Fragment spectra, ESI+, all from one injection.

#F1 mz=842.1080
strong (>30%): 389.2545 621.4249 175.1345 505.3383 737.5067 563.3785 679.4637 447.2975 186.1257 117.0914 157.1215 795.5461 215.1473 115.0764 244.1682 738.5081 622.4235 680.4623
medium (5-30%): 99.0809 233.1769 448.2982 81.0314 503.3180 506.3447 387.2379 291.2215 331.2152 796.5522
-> By mass alone: 115.0764 C6H11O2+, 99.0809 C6H11O+. Eluted at 604 s.

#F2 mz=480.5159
strong (>30%): 480.5171 [precursor]
medium (5-30%): 256.2639 [C16H34NO+]
weak (<5%): 228.2403
-> C32H66NO+; most likely C32H65NO as [M+H]+. No structure assigned. Likely class: Fatty Acyls. This scan alone may not settle the call. Eluted at 607 s.
Candidates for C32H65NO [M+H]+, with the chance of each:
  N-hexadecylhexadecanamide, CCCCCCCCCCCCCCCCNC(=O)CCCCCCCCCCCCCCC 0.30
  N-octadecyltetradecanamide, CCCCCCCCCCCCCCCCCCNC(=O)CCCCCCCCCCCCC 0.26
  N-tetradecyloctadecanamide, CCCCCCCCCCCCCCCCCC(=O)NCCCCCCCCCCCCCC 0.03
  other 0.41

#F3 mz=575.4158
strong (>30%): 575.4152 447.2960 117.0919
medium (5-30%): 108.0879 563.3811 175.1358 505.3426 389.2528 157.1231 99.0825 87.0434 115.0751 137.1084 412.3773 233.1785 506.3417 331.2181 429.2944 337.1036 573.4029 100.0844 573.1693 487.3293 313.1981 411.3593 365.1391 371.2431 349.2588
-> By mass alone: 157.1231 C9H17O2+, 137.1084 C8H13N2+, 117.0919 C6H13O2+, 87.0434 C4H7O2+. Eluted at 617 s.

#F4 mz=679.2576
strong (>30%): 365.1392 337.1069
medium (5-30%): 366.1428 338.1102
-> Formula candidates: C33H43O15+, score 0.20. Eluted at 633 s.

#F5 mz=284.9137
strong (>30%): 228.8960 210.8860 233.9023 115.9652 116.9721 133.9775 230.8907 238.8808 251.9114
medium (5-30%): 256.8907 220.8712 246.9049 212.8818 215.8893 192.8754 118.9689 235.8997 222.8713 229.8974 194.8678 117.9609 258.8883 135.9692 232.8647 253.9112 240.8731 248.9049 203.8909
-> Reads as inorganic or metal-containing ion. Eluted at 620 s.

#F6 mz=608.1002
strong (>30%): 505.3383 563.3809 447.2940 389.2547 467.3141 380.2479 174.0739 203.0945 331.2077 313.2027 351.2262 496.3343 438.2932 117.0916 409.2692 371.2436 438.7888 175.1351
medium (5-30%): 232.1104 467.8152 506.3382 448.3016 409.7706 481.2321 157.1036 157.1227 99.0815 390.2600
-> By mass alone: 117.0916 C6H13O2+, 99.0815 C6H11O+. Eluted at 630 s.

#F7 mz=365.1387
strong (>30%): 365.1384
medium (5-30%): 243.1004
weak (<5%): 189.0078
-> Ion formula probably C20H22NaO5+. This scan alone may not settle the call. Eluted at 623 s.

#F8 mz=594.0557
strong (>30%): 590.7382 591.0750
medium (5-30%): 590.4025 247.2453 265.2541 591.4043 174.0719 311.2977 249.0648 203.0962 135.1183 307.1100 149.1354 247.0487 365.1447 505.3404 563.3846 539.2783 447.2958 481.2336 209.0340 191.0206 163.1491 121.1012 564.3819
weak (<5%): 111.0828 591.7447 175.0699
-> By mass alone: 163.1491 C12H19+, 121.1012 C9H13+. Eluted at 619 s.

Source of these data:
Organism or sample type: Homo sapiens
Acquired on: maXis
Preparation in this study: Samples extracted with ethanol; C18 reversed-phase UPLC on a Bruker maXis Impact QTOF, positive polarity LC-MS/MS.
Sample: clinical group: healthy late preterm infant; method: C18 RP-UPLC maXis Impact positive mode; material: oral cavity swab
